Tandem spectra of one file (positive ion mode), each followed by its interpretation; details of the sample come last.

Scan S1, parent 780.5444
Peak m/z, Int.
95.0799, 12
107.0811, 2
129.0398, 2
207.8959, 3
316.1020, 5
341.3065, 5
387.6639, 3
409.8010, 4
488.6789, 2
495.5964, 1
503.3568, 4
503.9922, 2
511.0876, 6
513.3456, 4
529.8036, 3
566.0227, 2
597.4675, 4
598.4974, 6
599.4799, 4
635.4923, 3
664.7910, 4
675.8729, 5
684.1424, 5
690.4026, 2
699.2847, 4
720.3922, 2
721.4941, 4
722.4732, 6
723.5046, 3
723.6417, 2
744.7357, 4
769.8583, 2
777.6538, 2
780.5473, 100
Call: The ion is C42H80NNaO8P+. This ion alone may not settle the call. It comes off at 988 s.

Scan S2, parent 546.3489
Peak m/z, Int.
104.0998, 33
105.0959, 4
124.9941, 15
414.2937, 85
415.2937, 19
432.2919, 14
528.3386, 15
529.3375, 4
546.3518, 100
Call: Tentative composition C26H54NNaO7P+. A better scan would help confirm this. It comes off at 922 s.

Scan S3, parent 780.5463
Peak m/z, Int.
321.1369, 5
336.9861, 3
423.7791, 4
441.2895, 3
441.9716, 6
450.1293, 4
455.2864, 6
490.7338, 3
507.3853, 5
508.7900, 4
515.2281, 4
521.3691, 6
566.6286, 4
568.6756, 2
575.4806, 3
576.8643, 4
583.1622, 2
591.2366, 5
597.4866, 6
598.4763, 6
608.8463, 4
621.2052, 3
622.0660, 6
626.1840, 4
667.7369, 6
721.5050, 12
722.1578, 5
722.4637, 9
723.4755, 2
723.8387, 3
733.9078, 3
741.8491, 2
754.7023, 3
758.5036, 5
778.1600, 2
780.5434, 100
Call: Tentative composition C42H80NNaO8P+. This ion alone may not settle the call. It comes off at 958 s.

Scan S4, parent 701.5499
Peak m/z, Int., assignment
98.9757, 3, 
104.1075, 2, C5H14NO+
105.1007, 1, C4H13N2O+
124.9985, 11, 
184.0731, 17, C5H15NO4P+
185.0710, 1, 
262.2753, 1, 
287.9890, 1, 
296.9818, 1, 
297.1986, 1, 
327.9547, 1, 
346.0023, 1, 
356.8595, 1, 
364.9761, 1, 
366.9096, 1, 
370.3310, 2, C22H44NO3+
437.2784, 1, C20H42N2O6P+
451.8450, 1, 
470.2883, 1, 
479.8335, 1, 
501.2333, 1, 
506.7188, 1, 
507.1992, 1, 
537.3938, 1, 
569.2936, 1, 
586.0477, 1, 
605.9778, 1, 
641.7589, 1, 
644.7795, 1, 
667.8157, 1, 
683.5430, 7, C39H76N2O5P+
684.5342, 2, C39H75NO6P+
693.9559, 1, 
698.6868, 1, 
699.3106, 2, 
701.5491, 100, precursor
Call: Tentative composition C39H78N2O6P+. It comes off at 988 s.

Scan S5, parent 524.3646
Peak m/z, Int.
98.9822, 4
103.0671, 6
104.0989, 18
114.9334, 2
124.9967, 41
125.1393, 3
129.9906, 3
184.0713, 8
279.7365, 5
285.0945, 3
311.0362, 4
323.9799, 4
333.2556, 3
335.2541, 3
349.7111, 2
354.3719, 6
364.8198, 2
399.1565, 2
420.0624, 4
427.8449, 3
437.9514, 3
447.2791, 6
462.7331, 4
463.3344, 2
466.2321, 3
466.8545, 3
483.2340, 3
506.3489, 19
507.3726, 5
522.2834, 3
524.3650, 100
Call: The ion is C26H55NO7P+. A better scan would help confirm this. It comes off at 1013 s.

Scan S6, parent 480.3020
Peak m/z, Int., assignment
98.9896, 17, 
135.9603, 9, 
158.9672, 6, CH4O7P+
167.8622, 6, 
182.9744, 12, 
302.0271, 4, 
310.2175, 7, 
324.8907, 7, 
325.1342, 9, 
329.9321, 10, 
331.8737, 7, 
334.8426, 5, 
339.2890, 100, C21H39O3+
340.2801, 27, C20H38NO3+
344.8683, 6, 
360.8734, 6, 
363.9894, 11, 
371.1133, 7, 
388.7999, 7, 
391.6685, 5, 
397.0090, 6, 
401.2715, 6, 
411.4000, 4, 
412.8480, 7, 
419.2359, 7, 
Call: A weak lead: LPE 18:1, C23H46NO7P, [M+H]+. A better scan would help confirm this. It comes off at 932 s.

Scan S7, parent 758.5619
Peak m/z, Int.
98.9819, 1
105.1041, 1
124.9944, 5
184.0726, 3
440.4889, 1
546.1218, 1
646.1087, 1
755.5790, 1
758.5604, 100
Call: The ion is C42H81NO8P+. It comes off at 942 s.

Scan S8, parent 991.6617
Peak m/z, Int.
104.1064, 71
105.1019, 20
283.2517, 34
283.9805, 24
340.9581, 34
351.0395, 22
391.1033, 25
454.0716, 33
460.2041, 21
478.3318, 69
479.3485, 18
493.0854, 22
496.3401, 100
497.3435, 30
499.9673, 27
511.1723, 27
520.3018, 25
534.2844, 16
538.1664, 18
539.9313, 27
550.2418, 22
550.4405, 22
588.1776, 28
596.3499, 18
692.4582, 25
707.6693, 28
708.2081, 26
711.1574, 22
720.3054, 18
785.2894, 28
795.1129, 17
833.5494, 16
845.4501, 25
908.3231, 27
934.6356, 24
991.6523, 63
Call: Small ions: 105.1019 C4H13N2O+, 104.1064 C5H14NO+. Commonly read as 104.1064 (choline), though other structures fit. It comes off at 927 s.

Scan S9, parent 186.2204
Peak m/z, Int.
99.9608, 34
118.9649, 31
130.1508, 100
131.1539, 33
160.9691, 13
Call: Tentative composition C12H28N+. Much of the strong signal is not assigned to this ion. It comes off at 1008 s.

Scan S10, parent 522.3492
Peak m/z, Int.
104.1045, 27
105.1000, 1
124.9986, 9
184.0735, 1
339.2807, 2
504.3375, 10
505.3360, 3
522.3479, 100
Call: The ion is C26H53NO7P+. It comes off at 950 s.

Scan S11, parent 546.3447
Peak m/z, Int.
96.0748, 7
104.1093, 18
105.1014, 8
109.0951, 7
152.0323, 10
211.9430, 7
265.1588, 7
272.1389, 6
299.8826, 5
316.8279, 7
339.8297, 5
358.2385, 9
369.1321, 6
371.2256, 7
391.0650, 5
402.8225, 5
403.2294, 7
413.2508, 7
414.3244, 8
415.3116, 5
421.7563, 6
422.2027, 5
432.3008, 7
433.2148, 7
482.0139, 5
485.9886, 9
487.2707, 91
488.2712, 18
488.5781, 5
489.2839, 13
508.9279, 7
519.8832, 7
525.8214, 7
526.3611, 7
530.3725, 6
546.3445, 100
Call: Neutral losses: C3H9N to 487.2707. Small ions: 105.1014 C4H13N2O+. It comes off at 1028 s.

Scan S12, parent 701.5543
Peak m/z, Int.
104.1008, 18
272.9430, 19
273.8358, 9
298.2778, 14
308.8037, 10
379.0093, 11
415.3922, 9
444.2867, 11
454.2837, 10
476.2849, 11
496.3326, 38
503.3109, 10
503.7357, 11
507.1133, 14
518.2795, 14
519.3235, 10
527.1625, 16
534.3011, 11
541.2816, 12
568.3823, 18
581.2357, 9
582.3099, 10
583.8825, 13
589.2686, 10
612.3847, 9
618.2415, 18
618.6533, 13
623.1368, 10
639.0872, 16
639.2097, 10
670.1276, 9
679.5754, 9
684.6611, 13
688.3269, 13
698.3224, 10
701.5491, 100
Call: Tentative composition C39H78N2O6P+. A better scan would help confirm this. Much of the strong signal is not assigned to this ion. It comes off at 923 s.

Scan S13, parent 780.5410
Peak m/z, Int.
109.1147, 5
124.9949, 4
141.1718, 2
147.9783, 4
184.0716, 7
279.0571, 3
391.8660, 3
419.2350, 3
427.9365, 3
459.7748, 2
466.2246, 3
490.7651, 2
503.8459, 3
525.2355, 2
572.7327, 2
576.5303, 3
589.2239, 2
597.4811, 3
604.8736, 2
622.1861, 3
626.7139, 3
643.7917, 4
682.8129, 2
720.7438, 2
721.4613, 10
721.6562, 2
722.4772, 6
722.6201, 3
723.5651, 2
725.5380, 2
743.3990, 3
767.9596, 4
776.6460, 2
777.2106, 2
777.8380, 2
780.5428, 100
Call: The ion is C42H80NNaO8P+. This ion alone may not settle the call. It comes off at 1023 s.

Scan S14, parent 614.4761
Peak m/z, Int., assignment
337.2665, 5, 
371.2215, 7, C23H31O4+
415.2490, 100, C25H35O5+
416.2572, 13, 
417.2645, 7, C25H37O5+
440.8430, 4, 
614.4819, 38, precursor
Call: Tentative composition C38H64NO5+. It comes off at 1075 s.

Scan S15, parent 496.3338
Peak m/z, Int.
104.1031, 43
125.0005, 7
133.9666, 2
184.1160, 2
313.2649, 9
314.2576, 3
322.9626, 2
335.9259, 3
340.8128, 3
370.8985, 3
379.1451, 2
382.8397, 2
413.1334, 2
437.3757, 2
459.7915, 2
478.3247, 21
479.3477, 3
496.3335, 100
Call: Tentative composition C24H51NO7P+. It comes off at 934 s.

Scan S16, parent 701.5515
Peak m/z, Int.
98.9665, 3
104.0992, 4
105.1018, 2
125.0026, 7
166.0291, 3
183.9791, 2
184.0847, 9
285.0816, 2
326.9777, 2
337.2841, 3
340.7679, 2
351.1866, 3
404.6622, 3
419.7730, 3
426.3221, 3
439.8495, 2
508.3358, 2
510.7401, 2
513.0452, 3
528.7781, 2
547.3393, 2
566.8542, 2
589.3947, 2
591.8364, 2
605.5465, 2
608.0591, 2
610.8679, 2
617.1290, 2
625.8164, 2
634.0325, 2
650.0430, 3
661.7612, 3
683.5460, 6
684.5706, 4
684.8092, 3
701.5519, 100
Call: Tentative composition C39H78N2O6P+. A better scan would help confirm this. It comes off at 1021 s.

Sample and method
Organism or sample type: Homo sapiens
MS platform: micrOTOF-Q II
Study design: Hospitalized patients with moderate or severe COVID-19 were enrolled in a randomized trial of chloroquine plus placebo versus chloroquine plus colchicine. Blood samples were profiled by LC-MS metabolomics to describe the clinical profile and systemic inflammation.
Material: blood
Clinical group: COVID-19 (SARS-CoV-2), hospitalized
Method: reverse phase C18, ESI positive, micrOTOF-Q II
Extract: acetonitrile-methanol (1:1)
Title: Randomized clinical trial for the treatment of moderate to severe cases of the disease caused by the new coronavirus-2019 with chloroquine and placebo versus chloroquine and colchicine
